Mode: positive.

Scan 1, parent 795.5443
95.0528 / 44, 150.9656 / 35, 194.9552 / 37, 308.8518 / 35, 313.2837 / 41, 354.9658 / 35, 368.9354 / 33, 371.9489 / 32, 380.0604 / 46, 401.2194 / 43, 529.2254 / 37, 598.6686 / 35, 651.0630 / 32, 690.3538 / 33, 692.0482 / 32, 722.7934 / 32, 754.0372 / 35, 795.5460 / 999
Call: Best ion formula, uncertain: C39H80NaO14+. This ion alone may not settle the call. Retention time: 5.6 min.

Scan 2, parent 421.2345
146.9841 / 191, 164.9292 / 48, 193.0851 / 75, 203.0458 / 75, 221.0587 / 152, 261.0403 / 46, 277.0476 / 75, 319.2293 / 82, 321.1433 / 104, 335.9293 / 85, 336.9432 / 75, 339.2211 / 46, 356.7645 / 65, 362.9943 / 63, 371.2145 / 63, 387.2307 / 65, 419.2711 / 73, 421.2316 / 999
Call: Likely Tri(butoxyethyl)phosphate, CCCCOCCOP(=O)(OCCOCCCC)OCCOCCCC (C18H39O7P, [M+Na]+). Retention time: 5.9 min.

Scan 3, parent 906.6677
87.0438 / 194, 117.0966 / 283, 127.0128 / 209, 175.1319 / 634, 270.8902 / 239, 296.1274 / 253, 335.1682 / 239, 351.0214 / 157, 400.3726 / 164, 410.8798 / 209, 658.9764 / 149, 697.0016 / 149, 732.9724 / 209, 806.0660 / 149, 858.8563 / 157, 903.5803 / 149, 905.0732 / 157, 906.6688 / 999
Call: Best ion formula, uncertain: C45H96NO16+. This ion alone may not settle the call. Some main peaks are unassigned, so the spectrum may be mixed. Retention time: 6.2 min.

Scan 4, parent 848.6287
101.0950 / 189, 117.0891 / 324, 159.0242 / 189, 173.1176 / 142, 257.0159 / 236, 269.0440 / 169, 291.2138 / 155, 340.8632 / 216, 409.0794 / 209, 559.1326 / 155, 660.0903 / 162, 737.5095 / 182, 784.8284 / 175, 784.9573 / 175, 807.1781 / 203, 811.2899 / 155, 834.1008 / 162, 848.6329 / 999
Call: Best ion formula, uncertain: C42H90NO15+. This ion alone may not settle the call. Some main peaks are unassigned, so the spectrum may be mixed. Retention time: 5.9 min.

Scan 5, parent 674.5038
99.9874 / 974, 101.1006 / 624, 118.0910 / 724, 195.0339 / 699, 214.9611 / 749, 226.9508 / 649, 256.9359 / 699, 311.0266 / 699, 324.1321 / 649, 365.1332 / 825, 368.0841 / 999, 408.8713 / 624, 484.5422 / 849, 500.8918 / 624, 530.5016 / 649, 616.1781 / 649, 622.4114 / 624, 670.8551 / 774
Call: Best ion formula, uncertain: C33H72NO12+. This scan alone may not settle the call. Some main peaks are unassigned, so the spectrum may be mixed. Retention time: 5.1 min.

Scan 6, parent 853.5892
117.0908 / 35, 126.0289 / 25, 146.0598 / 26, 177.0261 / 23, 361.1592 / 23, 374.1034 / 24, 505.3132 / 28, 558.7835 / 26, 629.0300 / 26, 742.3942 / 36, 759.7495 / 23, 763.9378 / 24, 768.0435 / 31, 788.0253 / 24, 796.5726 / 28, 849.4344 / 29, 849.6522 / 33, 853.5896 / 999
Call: The ion is C42H86NaO15+. This ion alone may not settle the call. Retention time: 5.9 min.

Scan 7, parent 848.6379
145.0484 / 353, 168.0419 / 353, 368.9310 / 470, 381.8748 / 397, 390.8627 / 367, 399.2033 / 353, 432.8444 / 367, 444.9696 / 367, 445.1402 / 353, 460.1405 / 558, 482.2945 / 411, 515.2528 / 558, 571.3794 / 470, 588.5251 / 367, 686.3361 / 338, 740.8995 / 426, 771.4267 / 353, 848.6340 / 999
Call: Best ion formula, uncertain: C42H90NO15+. This ion alone may not settle the call. Retention time: 5.9 min.

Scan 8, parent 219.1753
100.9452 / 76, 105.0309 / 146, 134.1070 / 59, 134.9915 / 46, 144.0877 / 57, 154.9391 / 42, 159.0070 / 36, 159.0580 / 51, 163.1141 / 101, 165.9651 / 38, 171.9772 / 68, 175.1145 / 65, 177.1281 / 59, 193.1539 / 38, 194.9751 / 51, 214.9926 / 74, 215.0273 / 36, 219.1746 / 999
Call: Best ion formula, uncertain: C15H23O+. This scan alone may not settle the call. Retention time: 5.9 min.

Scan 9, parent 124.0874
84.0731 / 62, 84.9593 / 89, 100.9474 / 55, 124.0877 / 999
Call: Best ion formula, uncertain: C6H10N3+. Retention time: 5.0 min.

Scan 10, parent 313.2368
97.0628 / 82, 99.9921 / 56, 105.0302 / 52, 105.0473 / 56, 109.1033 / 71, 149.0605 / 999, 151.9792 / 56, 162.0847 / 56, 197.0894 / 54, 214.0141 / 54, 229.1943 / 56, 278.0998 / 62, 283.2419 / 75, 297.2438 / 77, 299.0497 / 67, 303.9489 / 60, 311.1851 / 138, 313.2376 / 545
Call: Ion C18H33O4+, likely [M+H]+ of C18H32O4; structure open. This scan alone may not settle the call. Estimated probability 0.71. Retention time: 5.5 min.
Peak assignments: 149.0605 C9H9O2+; 229.1943 C17H25+ (loss of CH8O4); 313.2376 C18H33O4+ (precursor)

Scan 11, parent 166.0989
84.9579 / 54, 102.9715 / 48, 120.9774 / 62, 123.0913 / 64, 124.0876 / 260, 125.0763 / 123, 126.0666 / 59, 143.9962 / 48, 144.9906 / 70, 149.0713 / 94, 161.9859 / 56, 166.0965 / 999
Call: Best ion formula, uncertain: C8H12N3O+. This scan alone may not settle the call. Estimated probability 0.64. Retention time: 5.7 min.
Peak assignments: 123.0913 C7H11N2+ (loss of HNCO); 124.0876 C6H10N3+ (loss of C2H2O); 126.0666 C5H8N3O+ (loss of C3H4); 149.0713 C8H9N2O+ (loss of NH3); 166.0965 C8H12N3O+ (precursor)

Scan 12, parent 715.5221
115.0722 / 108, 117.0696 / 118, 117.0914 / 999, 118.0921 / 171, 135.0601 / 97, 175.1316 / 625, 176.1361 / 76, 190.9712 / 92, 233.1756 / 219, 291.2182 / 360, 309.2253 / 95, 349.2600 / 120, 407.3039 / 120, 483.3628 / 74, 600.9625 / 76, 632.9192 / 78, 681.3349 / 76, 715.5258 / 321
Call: Tentatively PPG (12), CC(O)COC(C)COC(C)COC(C)COC(C)COC(C)COC(C)COC(C)COC(C)COC(C)COC(C)COC(C)CO (C36H74O13, [M+H]+). Class: Organooxygen compounds. Estimated probability 0.52. Retention time: 5.4 min.
Possible structures for C36H74O13 [M+H]+ (probability): PPG (12), CC(O)COC(C)COC(C)COC(C)COC(C)COC(C)COC(C)COC(C)COC(C)COC(C)COC(C)COC(C)CO, p=52%; not listed, p=48%
Peak assignments: 117.0696 C9H9+; 117.0914 C6H13O2+; 175.1316 C9H19O3+; 233.1756 C12H25O4+; 291.2182 C15H31O5+; 309.2253 C15H33O6+; 349.2600 C18H37O6+; 407.3039 C21H43O7+; 715.5258 C36H75O13+ (precursor)

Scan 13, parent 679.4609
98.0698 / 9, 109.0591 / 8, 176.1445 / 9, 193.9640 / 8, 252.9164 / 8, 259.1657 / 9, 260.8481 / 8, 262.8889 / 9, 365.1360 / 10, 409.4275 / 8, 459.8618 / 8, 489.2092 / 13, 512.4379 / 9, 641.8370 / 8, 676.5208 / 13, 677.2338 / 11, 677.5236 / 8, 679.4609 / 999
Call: Best ion formula, uncertain: C33H68NaO12+. This ion alone may not settle the call. Retention time: 5.1 min.

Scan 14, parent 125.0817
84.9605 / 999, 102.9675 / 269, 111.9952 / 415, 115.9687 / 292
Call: Best ion formula, uncertain: C5H9N4+. This scan alone may not settle the call. Retention time: 5.4 min.

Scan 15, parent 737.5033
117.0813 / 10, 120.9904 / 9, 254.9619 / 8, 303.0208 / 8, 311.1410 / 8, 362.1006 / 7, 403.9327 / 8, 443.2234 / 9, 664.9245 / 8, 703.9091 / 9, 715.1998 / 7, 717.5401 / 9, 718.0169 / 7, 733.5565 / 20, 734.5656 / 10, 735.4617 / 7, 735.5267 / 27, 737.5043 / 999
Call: The ion is C36H74NaO13+. This ion alone may not settle the call. Retention time: 5.4 min.

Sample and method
Acquired on: impact
Method: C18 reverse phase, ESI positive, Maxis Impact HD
Run type: blank
Title: Malawi Legume Study
